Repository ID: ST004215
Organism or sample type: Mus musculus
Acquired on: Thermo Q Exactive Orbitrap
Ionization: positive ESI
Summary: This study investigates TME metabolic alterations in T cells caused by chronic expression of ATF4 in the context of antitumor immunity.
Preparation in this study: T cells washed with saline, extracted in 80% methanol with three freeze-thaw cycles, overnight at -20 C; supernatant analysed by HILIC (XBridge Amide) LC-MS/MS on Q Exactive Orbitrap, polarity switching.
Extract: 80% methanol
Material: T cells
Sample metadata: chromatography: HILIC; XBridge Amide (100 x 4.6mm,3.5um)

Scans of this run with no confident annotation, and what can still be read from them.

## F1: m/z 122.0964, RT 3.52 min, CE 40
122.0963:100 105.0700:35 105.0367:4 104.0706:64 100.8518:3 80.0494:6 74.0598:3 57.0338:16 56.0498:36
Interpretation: Ion formula C8H12N+; adduct and structure open. The spectrum may be mixed.

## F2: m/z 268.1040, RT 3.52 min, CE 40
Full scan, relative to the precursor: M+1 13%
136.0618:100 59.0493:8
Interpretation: Ion formula probably C10H14N5O4+. A better scan would help confirm this. Confidence 0.78.
Annotated peaks: 136.0618 C5H6N5+; 59.0493 C3H7O+
Ranked candidates for C10H13N5O4 [M+H]+: 2-(hydroxymethyl)-5-(2-imino-1H-purin-9-yl)oxolane-3,4-diol, N=c1nc2c(c[nH]1)ncn2C1OC(CO)C(O)C1O: 7%; Adenosine, Nc1ncnc2c1ncn2C1OC(CO)C(O)C1O: 3%; 2-(6-aminopurin-9-yl)oxane-3,4,5-triol, Nc1ncnc2c1ncn2C1OCC(O)C(O)C1O: 3%; other: 87%

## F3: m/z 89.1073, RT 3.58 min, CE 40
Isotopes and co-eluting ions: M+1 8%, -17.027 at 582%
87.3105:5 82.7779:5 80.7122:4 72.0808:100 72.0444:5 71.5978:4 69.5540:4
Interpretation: Tentatively Putrescine, NCCCCN or a related isomer (C4H12N2, [M+H]+). Confidence 0.62.
Annotated peaks: 72.0808 C4H10N+
Ranked candidates for C4H12N2 [M+H]+: Putrescine, NCCCCN: 46%; other: 54%

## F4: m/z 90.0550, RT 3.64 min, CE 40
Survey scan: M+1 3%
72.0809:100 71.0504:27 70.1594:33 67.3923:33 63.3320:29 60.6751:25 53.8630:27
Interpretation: Ion formula C3H8NO2+; adduct and structure open. A better scan would help confirm this. Much of the strong signal is not assigned to this ion.

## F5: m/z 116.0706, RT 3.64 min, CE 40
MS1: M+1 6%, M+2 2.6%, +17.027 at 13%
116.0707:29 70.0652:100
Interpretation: [M+H]+ of C5H9NO2, probably Proline, O=C(O)C1CCCN1. A better scan would help confirm this. Confidence 0.86.
Annotated peaks: 116.0707 C5H10NO2+ precursor; 70.0652 C4H8N+ pyrrolinium (proline/pyrrolidine immonium)
Ranked candidates for C5H9NO2 [M+H]+: Proline, O=C(O)C1CCCN1: 86%; other: 14%

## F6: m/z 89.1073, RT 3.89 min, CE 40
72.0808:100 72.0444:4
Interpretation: Tentatively Putrescine, NCCCCN or a related isomer (C4H12N2, [M+H]+). Likely class: Organonitrogen compounds. Confidence 0.62. The spectrum may be mixed.
Annotated peaks: 72.0808 C4H10N+
Ranked candidates for C4H12N2 [M+H]+: Putrescine, NCCCCN: 46%; other: 54%

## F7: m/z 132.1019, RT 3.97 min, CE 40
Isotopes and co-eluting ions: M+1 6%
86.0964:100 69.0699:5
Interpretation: C6H14NO2+; most likely C6H13NO2 as [M+H]+. No structure assigned. Likely class: Carboxylic acids and derivatives. Confidence 0.78.
Annotated peaks: 86.0964 C5H12N+; 69.0699 C5H9+
Ranked candidates for C6H13NO2 [M+H]+: Norleucine, CCCCC(N)C(=O)O: 30%; Leucine, CC(C)CC(N)C(=O)O: 11%; other: 59%

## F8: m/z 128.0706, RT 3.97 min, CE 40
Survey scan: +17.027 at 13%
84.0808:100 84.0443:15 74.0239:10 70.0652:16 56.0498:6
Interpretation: Ion formula probably C6H10NO2+. Confidence 0.78.
Annotated peaks: 84.0808 C5H10N+; 84.0443 C4H6NO+; 74.0239 C2H4NO2+; 70.0652 C4H8N+; 56.0498 C3H6N+

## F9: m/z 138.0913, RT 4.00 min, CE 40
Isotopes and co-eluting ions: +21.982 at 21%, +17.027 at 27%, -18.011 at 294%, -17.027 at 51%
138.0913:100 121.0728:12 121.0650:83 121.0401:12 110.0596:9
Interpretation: C8H12NO+; most likely C8H11NO as [M+H]+. No structure assigned. Confidence 0.83.
Annotated peaks: 138.0913 C8H12NO+ precursor; 121.0650 C8H9O+; 110.0596 C6H8NO+
Ranked candidates for C8H11NO [M+H]+: Tyramine, NCCc1ccc(O)cc1: 36%; 4-Methoxybenzylamine, COc1ccc(CN)cc1: 3%; other: 61%

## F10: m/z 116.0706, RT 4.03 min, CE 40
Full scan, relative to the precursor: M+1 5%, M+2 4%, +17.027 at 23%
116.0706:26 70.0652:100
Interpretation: [M+H]+ of C5H9NO2, probably Proline, O=C(O)C1CCCN1. A better scan would help confirm this. Confidence 0.86.
Annotated peaks: 116.0706 C5H10NO2+ precursor; 70.0652 C4H8N+ pyrrolinium (proline/pyrrolidine immonium)
Ranked candidates for C5H9NO2 [M+H]+: Proline, O=C(O)C1CCCN1: 86%; other: 14%

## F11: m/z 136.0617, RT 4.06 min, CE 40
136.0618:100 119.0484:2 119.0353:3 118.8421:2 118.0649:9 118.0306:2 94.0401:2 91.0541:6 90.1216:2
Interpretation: Ion formula C5H6N5+; adduct and structure open.

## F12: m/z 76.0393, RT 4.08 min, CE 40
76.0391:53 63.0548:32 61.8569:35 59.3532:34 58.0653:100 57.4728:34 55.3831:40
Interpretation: Ion formula probably C2H6NO2+. A better scan would help confirm this. Much of the strong signal is not assigned to this ion.

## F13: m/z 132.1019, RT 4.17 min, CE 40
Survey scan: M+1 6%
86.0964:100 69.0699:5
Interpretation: Tentatively Isoleucine, CCC(C)C(N)C(=O)O or a related isomer (C6H13NO2, [M+H]+). Likely class: Carboxylic acids and derivatives. Confidence 0.53.
Annotated peaks: 86.0964 C5H12N+; 69.0699 C5H9+
Ranked candidates for C6H13NO2 [M+H]+: Isoleucine, CCC(C)C(N)C(=O)O: 26%; Leucine, CC(C)CC(N)C(=O)O: 9%; Norleucine, CCCCC(N)C(=O)O: 3%; other: 62%

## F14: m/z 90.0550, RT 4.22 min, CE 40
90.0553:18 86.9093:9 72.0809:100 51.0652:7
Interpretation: Ion formula probably C3H8NO2+. Much of the strong signal is not assigned to this ion.

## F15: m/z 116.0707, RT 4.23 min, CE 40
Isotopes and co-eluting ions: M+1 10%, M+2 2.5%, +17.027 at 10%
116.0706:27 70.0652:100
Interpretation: [M+H]+ of C5H9NO2, probably Proline, O=C(O)C1CCCN1. A better scan would help confirm this. Confidence 0.86.
Annotated peaks: 116.0706 C5H10NO2+ precursor; 70.0652 C4H8N+ pyrrolinium (proline/pyrrolidine immonium)
Ranked candidates for C5H9NO2 [M+H]+: Proline, O=C(O)C1CCCN1: 86%; other: 14%
